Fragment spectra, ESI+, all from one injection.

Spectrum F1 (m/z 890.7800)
573.488; 0.336 C37H65O4+
575.503; 0.346 C37H67O4+
577.518; 0.056 C37H69O4+
599.504; 0.348
601.519; 0.323 C39H69O4+
837.734; 0.074 C55H97O5+ loss of 2 H2O + NH3
855.742; 1.000 C55H99O6+ loss of H2O + NH3
873.755; 0.087 C55H101O7+ loss of NH3
890.779; 0.169 C55H104NO7+ precursor
Annotation: Best ion formula, uncertain: C55H104NO7+. It comes off at 540 s.

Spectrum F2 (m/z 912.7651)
597.489; 0.067 C39H65O4+
599.503; 0.697 C39H67O4+
601.519; 0.194 C39H69O4+
613.483; 0.320 C39H65O5+
615.498; 1.000 C39H67O5+
617.515; 0.255 C39H69O5+
824.646; 0.067
877.727; 0.067 C57H97O6+ loss of H2O + NH3
895.738; 0.478 C57H99O7+ loss of NH3
912.759; 0.946 C57H102NO7+ precursor
Annotation: Best ion formula, uncertain: C57H102NO7+. It comes off at 540 s.

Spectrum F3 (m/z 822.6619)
161.133; 0.042 C12H17+
523.379; 0.057 C34H51O4+
525.395; 0.265 C34H53O4+
527.411; 0.060 C34H55O4+
549.455; 0.054 C34H61O5+
599.503; 0.557 C39H67O4+
601.520; 0.030 C39H69O4+
805.636; 0.051 C52H85O6+ loss of NH3
805.669; 0.030
822.661; 1.000 C52H88NO6+ precursor
Annotation: Likely formula C52H84O6 ([M+NH4]+, ion C52H88NO6+). Class: Glycerolipids. It comes off at 542 s.

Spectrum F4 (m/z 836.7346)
521.456; 0.088 C33H61O4+
523.473; 0.478 C33H63O4+
537.451; 0.304 C33H61O5+
549.488; 0.304 C35H65O4+
563.466; 1.000 C35H63O5+
565.483; 0.138 C35H65O5+
577.519; 0.108 C37H69O4+
591.498; 0.505 C37H67O5+
819.707; 0.281 C51H95O7+ loss of NH3
836.731; 0.727 C51H98NO7+ precursor
Annotation: Likely formula C51H94O7 ([M+NH4]+, ion C51H98NO7+). It comes off at 545 s.

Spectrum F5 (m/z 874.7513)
561.485; 0.128 C36H65O4+
563.502; 0.085 C36H67O4+
575.468; 0.383 C36H63O5+
577.483; 0.309 C36H65O5+
587.486; 0.075 C34H67O7+
589.484; 0.084 C37H65O5+
601.510; 0.282 C35H69O7+
615.495; 0.203 C39H67O5+
857.728; 0.328 C54H97O7+ loss of NH3
874.748; 1.000 C54H100NO7+ precursor
Annotation: Best ion formula, uncertain: C54H100NO7+. It comes off at 545 s.

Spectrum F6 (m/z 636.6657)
268.299; 0.241 C18H38N+
282.314; 0.023 C19H40N+
286.311; 0.039 C18H40NO+
354.377; 0.014 C23H48NO+
368.386; 0.091 C24H50NO+
601.517; 0.028
618.657; 0.345 C42H84NO+ loss of H2O
636.665; 1.000 C42H86NO2+ precursor
Annotation: Tentatively N-[(2S,3R)-3-hydroxyoctadecan-2-yl]tetracosanamide, CCCCCCCCCCCCCCCCCCCCCCCC(=O)NC(C)C(O)CCCCCCCCCCCCCCC or a related isomer (C42H85NO2, [M+H]+). It comes off at 547 s.
Ranked candidates for C42H85NO2 [M+H]+: N-[(2S,3R)-3-hydroxyoctadecan-2-yl]tetracosanamide, CCCCCCCCCCCCCCCCCCCCCCCC(=O)NC(C)C(O)CCCCCCCCCCCCCCC (0.53); N-(1-hydroxyoctadecan-2-yl)tetracosanamide, CCCCCCCCCCCCCCCCCCCCCCCC(=O)NC(CO)CCCCCCCCCCCCCCCC (0.05); none of these (0.42)

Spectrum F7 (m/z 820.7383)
102.129; 0.393
523.469; 0.040 C33H63O4+
524.469; 0.064 C32H62NO4+
549.487; 0.106 C35H65O4+
563.473; 0.078 C35H63O5+
564.465; 0.110 C34H62NO5+
575.507; 0.070 C37H67O4+
592.500; 0.067 C36H66NO5+
803.609; 0.038
820.731; 1.000 C51H98NO6+ precursor
Annotation: Best ion formula, uncertain: C51H98NO6+. Class: Glycerolipids. It comes off at 548 s.

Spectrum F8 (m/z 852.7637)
535.472; 0.188 C34H63O4+
537.487; 0.322 C34H65O4+
561.486; 0.296
563.503; 0.411 C36H67O4+
575.503; 0.176
577.517; 0.254 C37H69O4+
579.495; 0.150 C36H67O5+
817.720; 0.176
835.732; 0.162 C52H99O7+ loss of NH3
852.757; 1.000 C52H102NO7+ precursor
Annotation: Best ion formula, uncertain: C52H102NO7+. It comes off at 548 s.

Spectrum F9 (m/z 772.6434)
161.133; 0.068 C12H17+
473.363; 0.123 C30H49O4+
499.377; 0.217 C32H51O4+
501.394; 0.120 C32H53O4+
527.408; 0.172 C34H55O4+
549.488; 0.994 C35H65O4+
772.644; 1.000 C48H86NO6+ precursor
Annotation: Best ion formula, uncertain: C48H86NO6+. It comes off at 549 s.

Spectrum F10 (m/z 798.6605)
161.133; 0.075 C12H17+
501.395; 0.238 C32H53O4+
525.393; 0.337 C34H53O4+
527.410; 0.049 C34H55O4+
575.503; 1.000 C37H67O4+
798.659; 0.866 C50H88NO6+ precursor
Annotation: Best ion formula, uncertain: C50H88NO6+. It comes off at 552 s.

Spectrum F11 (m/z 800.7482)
502.397; 0.162
503.405; 0.487 C32H55O4+
505.427; 0.189 C32H57O4+
526.397; 0.265
527.400; 0.282
576.507; 0.635
577.509; 1.000
599.503; 0.392
782.735; 0.539 C52H96NO3+ loss of H2O
783.647; 0.216
Annotation: Likely formula C52H97NO4 ([M+H]+, ion C52H98NO4+). This scan alone may not settle the call. It comes off at 552 s.
Ranked candidates for C52H97NO4 [M+H]+: CCCCCC=CCC=CCCCCCCCC(=O)OCC(NC(=O)CCCCCCCCCCCCCCC)C(O)C=CCCCCCCCCCCCCC (in silico) (0.13); none of these (0.87)

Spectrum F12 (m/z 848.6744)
535.471; 0.291 C34H63O4+
549.487; 0.662 C35H65O4+
551.503; 0.770 C35H67O4+
575.470; 0.572 C36H63O5+
575.504; 1.000 C37H67O4+
577.519; 0.605 C37H69O4+
589.486; 0.278 C37H65O5+
592.497; 0.252 C36H66NO5+
625.516; 0.565 C41H69O4+
831.703; 0.669
Annotation: Best ion formula, uncertain: C54H90NO6+. It comes off at 553 s.

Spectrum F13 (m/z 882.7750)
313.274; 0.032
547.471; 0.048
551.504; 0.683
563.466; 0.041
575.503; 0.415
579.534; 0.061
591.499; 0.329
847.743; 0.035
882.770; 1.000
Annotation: Best ion formula, uncertain: C53H104NO8+. It comes off at 553 s.

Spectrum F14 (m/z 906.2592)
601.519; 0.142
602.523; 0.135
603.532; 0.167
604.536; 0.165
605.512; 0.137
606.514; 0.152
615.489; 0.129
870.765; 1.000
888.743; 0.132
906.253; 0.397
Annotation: Likely siloxane background ion. This scan alone may not settle the call. It comes off at 554 s.

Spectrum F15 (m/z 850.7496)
537.488; 0.242 C34H65O4+
549.486; 0.096 C35H65O4+
551.467; 0.261 C34H63O5+
563.494; 0.197 C32H67O7+
577.486; 0.693 C36H65O5+
578.524; 0.059
591.500; 0.262 C37H67O5+
605.514; 0.075 C38H69O5+
833.724; 0.182 C52H97O7+ loss of NH3
850.749; 1.000 C52H100NO7+ precursor
Annotation: Best ion formula, uncertain: C52H100NO7+. It comes off at 555 s.

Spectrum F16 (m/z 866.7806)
549.488; 0.643 C35H65O4+
551.504; 0.627 C35H67O4+
575.504; 1.000
577.519; 0.900 C37H69O4+
579.530; 0.060 C37H71O4+
592.500; 0.107
593.508; 0.157
831.745; 0.265 C53H99O6+ loss of H2O + NH3
849.754; 0.177 C53H101O7+ loss of NH3
866.775; 0.501 C53H104NO7+ precursor
Annotation: The ion is C53H104NO7+. Class: Glycerolipids. It comes off at 555 s.

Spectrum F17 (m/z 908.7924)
575.503; 0.339 C37H67O4+
577.518; 0.914 C37H69O4+
579.534; 0.093 C37H71O4+
589.481; 0.103
591.499; 0.251 C37H67O5+
601.518; 0.608
617.513; 0.472
857.758; 0.364
873.752; 0.172 C55H101O7+ loss of H2O + NH3
908.787; 1.000 C55H106NO8+ precursor
Annotation: Likely formula C55H102O8 ([M+NH4]+, ion C55H106NO8+). Class: Glycerolipids. It comes off at 555 s.

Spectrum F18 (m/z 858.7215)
88.114; 0.164
547.472; 0.801 C35H63O4+
549.487; 0.206 C35H65O4+
573.486; 0.136 C37H65O4+
575.503; 0.561 C37H67O4+
599.503; 0.774 C39H67O4+
601.519; 1.000 C39H69O4+
602.521; 0.692 C38H68NO4+
840.752; 0.260
841.686; 0.323 C53H93O7+ loss of NH3
Annotation: Best ion formula, uncertain: C53H96NO7+. Class: Glycerolipids. It comes off at 558 s.

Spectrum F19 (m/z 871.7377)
179.143; 0.024
277.217; 0.111
577.518; 0.344
589.483; 0.270
615.499; 0.492 C37H68NaO5+
871.737; 1.000 C53H100NaO7+ precursor
Annotation: Best ion formula, uncertain: C53H100NaO7+. It comes off at 558 s.

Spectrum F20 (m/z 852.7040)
523.473; 0.154 C33H63O4+
537.487; 0.366 C34H65O4+
557.458; 0.084 C36H61O4+
565.480; 0.118 C35H65O5+
565.516; 0.078 C36H69O4+
577.511; 0.155
579.499; 1.000 C36H67O5+
593.514; 0.231 C37H69O5+
607.533; 0.159 C38H71O5+
835.739; 0.082
Annotation: Best ion formula, uncertain: C54H94NO6+. It comes off at 561 s.

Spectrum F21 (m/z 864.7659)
549.487; 0.187 C35H65O4+
551.502; 0.266 C35H67O4+
563.464; 0.052 C35H63O5+
565.482; 0.353 C35H65O5+
577.518; 0.298 C37H69O4+
591.496; 1.000 C37H67O5+
593.512; 0.087 C37H69O5+
619.528; 0.114 C39H71O5+
847.736; 0.205 C53H99O7+ loss of NH3
864.758; 0.583 C53H102NO7+ precursor
Annotation: Best ion formula, uncertain: C53H102NO7+. It comes off at 563 s.

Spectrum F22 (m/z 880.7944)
551.501; 0.316 C35H67O4+
563.502; 1.000 C36H67O4+
565.517; 0.802 C36H69O4+
575.504; 0.535
577.517; 0.703 C37H69O4+
589.518; 0.808
591.531; 0.861 C38H71O4+
607.515; 0.350
845.755; 0.389 C54H101O6+ loss of H2O + NH3
863.672; 0.306
Annotation: Best ion formula, uncertain: C54H106NO7+. It comes off at 563 s.

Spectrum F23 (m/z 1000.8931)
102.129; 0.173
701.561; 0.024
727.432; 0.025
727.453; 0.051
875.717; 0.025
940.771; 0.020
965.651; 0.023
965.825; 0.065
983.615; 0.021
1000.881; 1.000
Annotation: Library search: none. No formula scored well. By mass alone: 102.129 C6H16N+. It comes off at 564 s.

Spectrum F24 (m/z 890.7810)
575.503; 0.333 C37H67O4+
577.517; 0.685 C37H69O4+
589.483; 0.065 C37H65O5+
591.497; 0.814 C37H67O5+
593.512; 0.221 C37H69O5+
603.535; 0.221 C39H71O4+
617.512; 1.000 C39H69O5+
619.528; 0.103 C39H71O5+
873.752; 0.410 C55H101O7+ loss of NH3
890.777; 0.534 C55H104NO7+ precursor
Annotation: Best ion formula, uncertain: C55H104NO7+. It comes off at 566 s.

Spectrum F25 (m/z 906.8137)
577.515; 0.433 C37H69O4+
589.517; 0.592 C38H69O4+
591.532; 0.584 C38H71O4+
601.517; 0.485
603.533; 0.251 C39H71O4+
606.516; 0.139 C37H68NO5+
607.523; 0.182
615.531; 0.309
633.533; 0.205
871.771; 1.000 C56H103O6+ loss of H2O + NH3
Annotation: Best ion formula, uncertain: C56H108NO7+. Class: Glycerolipids. It comes off at 566 s.

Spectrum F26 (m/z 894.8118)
575.503; 0.197
577.518; 1.000 C37H69O4+
578.522; 0.149
579.530; 0.336 C37H71O4+
603.534; 0.547
605.550; 0.177 C39H73O4+
620.533; 0.215
621.537; 0.284
859.774; 0.215 C55H103O6+ loss of H2O + NH3
877.777; 0.221
Annotation: Best ion formula, uncertain: C55H108NO7+. Class: Glycerolipids. It comes off at 572 s.

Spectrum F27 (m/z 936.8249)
589.485; 0.040
601.518; 0.186
603.538; 0.072 C39H71O4+
605.550; 0.245 C39H73O4+
607.566; 0.168 C39H75O4+
617.514; 0.272
619.532; 0.065 C39H71O5+
885.790; 0.123
901.789; 0.103 C57H105O7+ loss of H2O + NH3
936.823; 1.000 C57H110NO8+ precursor
Annotation: Best ion formula, uncertain: C57H110NO8+. It comes off at 574 s.

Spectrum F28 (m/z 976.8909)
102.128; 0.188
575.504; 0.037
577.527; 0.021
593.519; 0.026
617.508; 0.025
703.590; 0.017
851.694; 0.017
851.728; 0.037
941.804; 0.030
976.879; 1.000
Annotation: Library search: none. No formula scored well. By mass alone: 102.128 C6H16N+. It comes off at 574 s.

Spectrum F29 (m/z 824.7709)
74.099; 0.053
102.129; 0.326
507.432; 0.051
525.387; 0.069
537.477; 0.040
565.518; 0.177 C36H69O4+
577.521; 0.082
601.529; 0.093
807.785; 0.046
824.764; 1.000 C51H102NO6+ precursor
Annotation: Best ion formula, uncertain: C51H102NO6+. Class: Glycerolipids. It comes off at 578 s.

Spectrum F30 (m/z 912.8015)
88.113; 0.088
575.507; 0.048 C37H67O4+
599.505; 0.066 C39H67O4+
601.518; 1.000 C39H69O4+
603.532; 0.135 C39H71O4+
613.485; 0.048 C39H65O5+
877.723; 0.057
895.735; 0.254
Annotation: Likely formula C58H102O6 ([M+NH4]+, ion C58H106NO6+). Class: Glycerolipids. This scan alone may not settle the call. It comes off at 579 s.

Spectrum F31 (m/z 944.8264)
599.500; 0.570 C39H67O4+
601.519; 0.240 C39H69O4+
603.532; 0.344 C39H71O4+
617.515; 0.427 C39H69O5+
629.551; 0.189 C41H73O4+
631.564; 0.283 C41H75O4+
645.542; 1.000 C41H73O5+
647.502; 0.294
647.556; 0.296 C41H75O5+
927.779; 0.514
Annotation: Likely formula C59H106O7 ([M+NH4]+, ion C59H110NO7+). Class: Glycerolipids. It comes off at 582 s.

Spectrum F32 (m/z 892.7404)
547.471; 0.213 C35H63O4+
575.505; 0.138 C37H67O4+
577.519; 0.810 C37H69O4+
591.499; 0.194 C37H67O5+
593.513; 0.454 C37H69O5+
595.471; 0.159 C39H63O4+
597.486; 0.180 C39H65O4+
601.519; 0.178 C39H69O4+
619.529; 1.000 C39H71O5+
875.752; 0.405
Annotation: Best ion formula, uncertain: C57H98NO6+. It comes off at 584 s.

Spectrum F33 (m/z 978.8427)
102.128; 0.237
116.145; 0.056
577.512; 0.116
603.536; 0.065 C39H71O4+
705.411; 0.040
792.705; 0.034 C49H94NO6+
851.707; 0.035 C55H95O6+
853.712; 0.059
961.678; 0.037
978.840; 1.000 C63H112NO6+ precursor
Annotation: Best ion formula, uncertain: C63H112NO6+. It comes off at 587 s.

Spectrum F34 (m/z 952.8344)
74.100; 0.033
100.114; 0.021
102.128; 0.027
571.475; 0.016 C37H63O4+
605.550; 0.019 C39H73O4+
607.562; 0.017 C39H75O4+
661.601; 0.015
794.711; 0.021 C52H92NO4+
794.730; 0.019 C49H96NO6+
952.829; 1.000 C61H110NO6+ precursor
Annotation: Best ion formula, uncertain: C61H110NO6+. It comes off at 594 s.

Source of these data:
Organism or sample type: Homo sapiens
Run details: material: white adipose tissue; treatment: vehicle control (untreated); method: positive ion mode
Dataset: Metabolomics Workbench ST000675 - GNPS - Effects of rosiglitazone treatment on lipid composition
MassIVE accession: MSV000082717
